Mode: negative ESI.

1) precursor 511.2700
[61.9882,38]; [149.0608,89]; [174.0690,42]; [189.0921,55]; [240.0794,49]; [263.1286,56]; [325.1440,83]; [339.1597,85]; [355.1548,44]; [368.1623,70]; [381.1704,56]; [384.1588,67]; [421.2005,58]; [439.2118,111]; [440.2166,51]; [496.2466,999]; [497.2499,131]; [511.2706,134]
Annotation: Ion formula probably C30H39O7-. CE 27.5.
Peak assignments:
- 511.2706: C30H39O7- (precursor)
- 496.2466: C29H36O7-•
- 189.0921: C12H13O2-
- 149.0608: C9H9O2-
Possible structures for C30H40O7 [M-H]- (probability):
- 0.15 CCCCCCCCCCCCc1c(-c2ccc(O)c(O)c2)oc2cc(OC)c(OC)c(OC)c2c1=O
- 0.11 CCCCCCCCCCCCc1c(-c2ccc(O)c(O)c2)oc2c(OC)c(OC)cc(OC)c2c1=O
- 0.74 not listed

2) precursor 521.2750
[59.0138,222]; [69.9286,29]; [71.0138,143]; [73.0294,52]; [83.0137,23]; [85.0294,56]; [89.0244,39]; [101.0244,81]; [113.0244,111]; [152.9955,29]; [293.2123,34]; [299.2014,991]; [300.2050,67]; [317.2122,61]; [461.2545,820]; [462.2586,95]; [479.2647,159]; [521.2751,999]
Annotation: Ion formula C28H41O9-; adduct and structure open. Class: Prenol lipids. CE 27.5.
Peak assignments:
- 521.2751: C28H41O9- (precursor)
- 461.2545: C26H37O7- (loss of C2H4O2)
- 317.2122: C20H29O3-
- 113.0244: C5H5O3-
- 101.0244: C4H5O3-
- 85.0294: C4H5O2-
- 73.0294: C3H5O2-
- 71.0138: C3H3O2-
- 59.0138: C2H3O2-

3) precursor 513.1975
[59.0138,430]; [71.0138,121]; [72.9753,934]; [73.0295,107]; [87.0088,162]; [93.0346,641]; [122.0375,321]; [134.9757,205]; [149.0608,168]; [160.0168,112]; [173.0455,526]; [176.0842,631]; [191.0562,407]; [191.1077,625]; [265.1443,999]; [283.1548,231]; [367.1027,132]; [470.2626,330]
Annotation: Ion formula probably C24H33O12-. CE 27.5.
Peak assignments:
- 191.1077: C12H15O2-
- 191.0562: C7H11O6-
- 176.0842: C11H12O2-•
- 173.0455: C7H9O5-
- 149.0608: C9H9O2-
- 122.0375: C7H6O2-•
- 93.0346: C6H5O-
- 87.0088: C3H3O3-
- 73.0295: C3H5O2-
- 71.0138: C3H3O2-
- 59.0138: C2H3O2-
Possible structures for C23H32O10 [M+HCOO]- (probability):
- 0.17 Paucin, C=C1C(=O)OC2CC(C)C3C(OC4OC(COC(C)=O)C(O)C(O)C4O)CC(=O)C3(C)CC12
- 0.83 not listed

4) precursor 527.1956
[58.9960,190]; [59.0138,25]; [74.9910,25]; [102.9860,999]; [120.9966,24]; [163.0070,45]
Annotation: Ranked ion formulas (unconfirmed): C25H35O10S- (score 0.45, explains 86%). CE 27.5.

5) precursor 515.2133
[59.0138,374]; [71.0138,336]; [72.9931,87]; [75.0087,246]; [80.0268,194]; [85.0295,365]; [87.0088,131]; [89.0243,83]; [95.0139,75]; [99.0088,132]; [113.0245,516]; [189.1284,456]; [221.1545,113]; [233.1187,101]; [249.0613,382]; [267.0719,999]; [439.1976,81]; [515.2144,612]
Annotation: Ion formula C24H35O12-; adduct and structure open. CE 27.5.
Peak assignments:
- 515.2144: C24H35O12- (precursor)
- 439.1976: C22H31O9- (loss of C2H4O3)
- 233.1187: C14H17O3-
- 221.1545: C14H21O2-
- 189.1284: C13H17O-
- 113.0245: C5H5O3-
- 99.0088: C4H3O3-
- 95.0139: C5H3O2-
- 89.0243: C3H5O3-
- 87.0088: C3H3O3-
- 85.0295: C4H5O2-
- 80.0268: C5H4O-•
- 75.0087: C2H3O3-
- 72.9931: C2HO3-
- 71.0138: C3H3O2-
- 59.0138: C2H3O2-

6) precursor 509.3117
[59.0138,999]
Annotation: Ion formula probably C28H45O8-. CE 27.5.
Peak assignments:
- 59.0138: C2H3O2-
Possible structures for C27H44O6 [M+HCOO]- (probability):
- 0.14 COC(=O)CCC(C)C1CCC2C3C(O)CC4CC(OC(C)=O)CCC4(C)C3CC(O)C12C
- 0.05 COC(=O)CCC(C)C1CCC2C3C(OC(C)=O)CC4CC(O)CCC4(C)C3CC(O)C12C
- 0.81 not listed

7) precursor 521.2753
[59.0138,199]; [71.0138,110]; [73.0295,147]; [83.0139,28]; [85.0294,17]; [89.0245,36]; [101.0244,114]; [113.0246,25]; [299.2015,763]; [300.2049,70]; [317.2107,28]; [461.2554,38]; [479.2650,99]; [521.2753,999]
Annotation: C28H41O9-; most likely C28H42O9 as [M-H]-. No structure assigned. CE 27.5.

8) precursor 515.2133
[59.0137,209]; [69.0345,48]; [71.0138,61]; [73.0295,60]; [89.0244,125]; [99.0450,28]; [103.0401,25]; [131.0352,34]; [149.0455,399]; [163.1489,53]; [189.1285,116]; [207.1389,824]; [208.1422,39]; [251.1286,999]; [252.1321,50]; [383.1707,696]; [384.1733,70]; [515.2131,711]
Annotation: Ion formula C24H35O12-; adduct and structure open. CE 27.5.

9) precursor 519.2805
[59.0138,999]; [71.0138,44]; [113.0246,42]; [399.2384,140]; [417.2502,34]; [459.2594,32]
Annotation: Ion formula probably C25H43O11-. CE 27.5.
Peak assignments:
- 113.0246: C5H5O3-
- 71.0138: C3H3O2-
- 59.0138: C2H3O2-

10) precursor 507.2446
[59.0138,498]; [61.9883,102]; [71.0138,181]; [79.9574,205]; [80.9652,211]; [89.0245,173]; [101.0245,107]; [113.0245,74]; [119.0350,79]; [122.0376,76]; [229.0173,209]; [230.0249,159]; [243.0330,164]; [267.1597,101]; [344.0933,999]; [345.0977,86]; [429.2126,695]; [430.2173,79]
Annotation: Ion formula C23H39O12-; adduct and structure open. CE 27.5.

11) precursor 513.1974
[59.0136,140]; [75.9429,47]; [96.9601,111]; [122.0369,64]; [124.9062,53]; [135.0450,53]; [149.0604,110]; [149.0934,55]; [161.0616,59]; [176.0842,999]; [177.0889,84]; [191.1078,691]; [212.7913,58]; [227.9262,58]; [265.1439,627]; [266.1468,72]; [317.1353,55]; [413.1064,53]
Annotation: Ion formula probably C24H33O12-. CE 27.5.
Peak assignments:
- 191.1078: C12H15O2-
- 176.0842: C11H12O2-•
- 161.0616: C10H9O2-
- 149.0604: C9H9O2-
- 135.0450: C8H7O2-
- 59.0136: C2H3O2-

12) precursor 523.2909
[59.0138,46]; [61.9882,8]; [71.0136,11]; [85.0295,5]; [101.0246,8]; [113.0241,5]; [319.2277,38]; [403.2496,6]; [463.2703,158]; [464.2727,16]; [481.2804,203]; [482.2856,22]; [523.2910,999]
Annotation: Ion formula C28H43O9-; adduct and structure open. CE 27.5.

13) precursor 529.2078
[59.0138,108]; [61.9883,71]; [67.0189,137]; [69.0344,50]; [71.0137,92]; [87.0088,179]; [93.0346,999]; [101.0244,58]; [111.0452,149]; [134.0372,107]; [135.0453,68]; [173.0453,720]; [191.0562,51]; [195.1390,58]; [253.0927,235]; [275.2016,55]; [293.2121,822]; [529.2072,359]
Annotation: Ion formula probably C28H33O10-. CE 27.5.
Peak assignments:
- 529.2072: C28H33O10- (precursor)
- 275.2016: C18H27O2-
- 253.0927: C9H17O8-
- 195.1390: C12H19O2-
- 191.0562: C7H11O6-
- 173.0453: C7H9O5-
- 135.0453: C8H7O2-
- 134.0372: C8H6O2-•
- 111.0452: C6H7O2-
- 101.0244: C4H5O3-
- 93.0346: C6H5O-
- 87.0088: C3H3O3-
- 71.0137: C3H3O2-
- 69.0344: C4H5O-
- 67.0189: C4H3O-
- 59.0138: C2H3O2-

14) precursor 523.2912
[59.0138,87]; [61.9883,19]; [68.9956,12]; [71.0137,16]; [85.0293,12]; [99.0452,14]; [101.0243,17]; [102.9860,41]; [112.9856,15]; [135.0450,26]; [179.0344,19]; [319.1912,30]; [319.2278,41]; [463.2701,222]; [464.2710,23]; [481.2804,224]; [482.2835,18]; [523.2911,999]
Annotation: Ion formula C28H43O9-; adduct and structure open. CE 27.5.
Peak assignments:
- 523.2911: C28H43O9- (precursor)
- 463.2701: C26H39O7- (loss of C2H4O2)
- 319.2278: C20H31O3-
- 135.0450: C8H7O2-
- 101.0243: C4H5O3-
- 99.0452: C5H7O2-
- 85.0293: C4H5O2-
- 71.0137: C3H3O2-
- 59.0138: C2H3O2-

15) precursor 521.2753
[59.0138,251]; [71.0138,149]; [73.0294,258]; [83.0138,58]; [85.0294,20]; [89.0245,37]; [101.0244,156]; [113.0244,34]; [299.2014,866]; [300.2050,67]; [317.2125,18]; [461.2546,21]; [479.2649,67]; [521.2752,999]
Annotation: C28H41O9-; most likely C28H42O9 as [M-H]-. No structure assigned. CE 27.5.

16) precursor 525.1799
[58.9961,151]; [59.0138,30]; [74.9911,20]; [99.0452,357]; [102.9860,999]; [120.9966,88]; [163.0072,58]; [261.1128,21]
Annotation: Ranked ion formulas (unconfirmed): C25H33O10S- (score 0.87, explains 92%). If right, neutral C25H34O10S, [M-H]-. Assuming C25H33O10S-: fragment formulas: 163.0072 C5H7O4S-, 120.9966 C3H5O3S-, 102.9860 C3H3O2S-, 99.0452 C5H7O2-, 58.9961 C2H3S-. CE 27.5.

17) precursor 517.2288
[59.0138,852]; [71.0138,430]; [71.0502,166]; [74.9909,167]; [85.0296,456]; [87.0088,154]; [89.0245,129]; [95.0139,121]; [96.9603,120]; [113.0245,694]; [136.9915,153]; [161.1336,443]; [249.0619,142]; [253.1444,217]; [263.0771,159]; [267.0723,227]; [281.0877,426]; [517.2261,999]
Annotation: Low-mass fragments fit 161.1336 C12H17-, 113.0245 C5H5O3-, 95.0139 C5H3O2-, 89.0245 C3H5O3-, 87.0088 C3H3O3-, 85.0296 C4H5O2-, 71.0502 C4H7O-, 71.0138 C3H3O2-, 59.0138 C2H3O2-. Possible markers: 113.0245 (hexuronic acid or hexose fragment), 89.0245 (lactate). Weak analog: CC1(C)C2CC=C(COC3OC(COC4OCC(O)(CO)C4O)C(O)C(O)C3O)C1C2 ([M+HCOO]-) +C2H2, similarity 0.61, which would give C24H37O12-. CE 27.5.

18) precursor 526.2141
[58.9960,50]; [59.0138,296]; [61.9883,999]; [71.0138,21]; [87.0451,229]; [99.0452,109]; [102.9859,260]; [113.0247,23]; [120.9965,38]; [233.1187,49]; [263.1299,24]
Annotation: Low-mass fragments fit 99.0452 C5H7O2-, 87.0451 C4H7O2-, 59.0138 C2H3O2-. CE 27.5.

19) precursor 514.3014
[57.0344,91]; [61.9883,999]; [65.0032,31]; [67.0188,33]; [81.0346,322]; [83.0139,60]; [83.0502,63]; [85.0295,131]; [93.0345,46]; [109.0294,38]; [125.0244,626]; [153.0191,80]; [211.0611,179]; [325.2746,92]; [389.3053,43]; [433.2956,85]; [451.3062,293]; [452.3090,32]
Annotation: Low-mass fragments fit 125.0244 C6H5O3-, 85.0295 C4H5O2-, 83.0502 C5H7O-, 83.0139 C4H3O2-, 81.0346 C5H5O-, 57.0344 C3H5O-. CE 27.5.

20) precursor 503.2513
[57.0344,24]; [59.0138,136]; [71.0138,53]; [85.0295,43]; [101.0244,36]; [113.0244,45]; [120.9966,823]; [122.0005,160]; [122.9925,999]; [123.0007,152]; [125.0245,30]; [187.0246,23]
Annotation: Ion formula probably C24H39O11-. CE 27.5.

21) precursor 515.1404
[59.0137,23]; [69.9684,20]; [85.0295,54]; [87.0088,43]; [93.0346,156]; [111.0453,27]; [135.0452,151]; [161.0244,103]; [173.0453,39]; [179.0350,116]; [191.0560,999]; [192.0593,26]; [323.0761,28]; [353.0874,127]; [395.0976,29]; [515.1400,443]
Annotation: [M-H]- of C22H28O14; a weak lead is O=C(C=Cc1ccc(OC2OC(CO)C(O)C(O)C2O)c(O)c1)OC1CC(O)(C(=O)O)CC(O)C1O or something close to it. CE 27.5.
Peak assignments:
- 515.1400: C22H27O14- (precursor)
- 191.0560: C7H11O6-
- 179.0350: C9H7O4-
- 161.0244: C9H5O3-
- 135.0452: C8H7O2-
- 93.0346: C6H5O-
- 87.0088: C3H3O3-
- 85.0295: C4H5O2-
Possible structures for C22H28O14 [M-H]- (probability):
- 0.34 O=C(C=Cc1ccc(OC2OC(CO)C(O)C(O)C2O)c(O)c1)OC1CC(O)(C(=O)O)CC(O)C1O
- 0.04 4-O-(4-O-glucopyranosylcaffeoyl)quinic acid, O=C(C=Cc1ccc(OC2OC(CO)C(O)C(O)C2O)c(O)c1)OC1C(O)CC(O)(C(=O)O)CC1O
- 0.62 not listed

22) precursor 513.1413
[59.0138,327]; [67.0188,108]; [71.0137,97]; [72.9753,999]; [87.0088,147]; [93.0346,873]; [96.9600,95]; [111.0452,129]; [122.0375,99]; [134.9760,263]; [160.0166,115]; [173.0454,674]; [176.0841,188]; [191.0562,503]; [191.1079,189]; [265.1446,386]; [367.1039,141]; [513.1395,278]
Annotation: C26H25O11-; most likely C26H26O11 as [M-H]-. No structure assigned. Class: Organooxygen compounds. CE 27.5.
Peak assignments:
- 513.1395: C26H25O11- (precursor)
- 367.1039: C17H19O9-
- 191.1079: C12H15O2-
- 191.0562: C7H11O6-
- 176.0841: C11H12O2-•
- 173.0454: C7H9O5-
- 111.0452: C6H7O2-
- 93.0346: C6H5O-
- 87.0088: C3H3O3-
- 71.0137: C3H3O2-
- 67.0188: C4H3O-
- 59.0138: C2H3O2-

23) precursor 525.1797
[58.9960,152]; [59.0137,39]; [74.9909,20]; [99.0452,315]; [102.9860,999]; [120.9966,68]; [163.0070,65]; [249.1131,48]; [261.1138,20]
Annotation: Low-mass fragments fit 99.0452 C5H7O2-. Ranked ion formulas (unconfirmed): C25H33O10S- (score 0.32, explains 88%). CE 27.5.

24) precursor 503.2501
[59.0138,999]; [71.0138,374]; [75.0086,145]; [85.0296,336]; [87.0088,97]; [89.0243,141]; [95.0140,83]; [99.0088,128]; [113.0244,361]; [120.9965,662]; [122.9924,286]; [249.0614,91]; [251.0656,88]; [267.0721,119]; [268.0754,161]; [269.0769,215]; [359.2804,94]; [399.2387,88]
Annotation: Ion formula probably C24H39O11-. CE 27.5.
Peak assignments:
- 268.0754: C16H12O4-•
- 267.0721: C9H15O9-
- 249.0614: C9H13O8-
- 113.0244: C5H5O3-
- 99.0088: C4H3O3-
- 95.0140: C5H3O2-
- 89.0243: C3H5O3-
- 87.0088: C3H3O3-
- 85.0296: C4H5O2-
- 75.0086: C2H3O3-
- 71.0138: C3H3O2-
- 59.0138: C2H3O2-

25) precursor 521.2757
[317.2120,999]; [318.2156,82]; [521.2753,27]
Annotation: C28H41O9-; most likely C28H42O9 as [M-H]-. No structure assigned. CE 27.5.

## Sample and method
Organism listed for the study: Helianthus annuus
Acquired on: Q Exactive
Dataset: Reference metabolome of Helianthus annuus, several tissues, redundant spectra removed
